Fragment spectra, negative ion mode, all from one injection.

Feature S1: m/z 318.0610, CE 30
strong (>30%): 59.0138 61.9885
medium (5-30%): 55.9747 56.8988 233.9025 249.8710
Ranked ion formulas (unconfirmed): C15H12NO7- 0.25. The spectrum may be mixed. tR 0.7 min.

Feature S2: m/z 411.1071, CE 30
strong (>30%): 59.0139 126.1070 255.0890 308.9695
Tentative composition C17H20ClN4O6-. Estimated probability 0.64. The spectrum may be mixed. tR 0.7 min.

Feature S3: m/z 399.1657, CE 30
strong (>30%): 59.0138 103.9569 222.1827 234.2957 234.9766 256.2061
Tentative composition C19H27O9-. Another ion of the same compound would help confirm this. Much of the strong signal is not assigned to this ion. The spectrum may be mixed. tR 0.5 min.

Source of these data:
Sample origin: Caenorhabditis elegans
Acquired on: Thermo Orbitrap ID-X Tribrid
Time: day 1 adult
Medium: NGM plates with OP50, 51 mM NaCl
Genotype: wild type
Method: negative mode lipidomics, C18
Material: whole worms (day 1 adults)
Run details: sample source: C.Elegans tissue
Title: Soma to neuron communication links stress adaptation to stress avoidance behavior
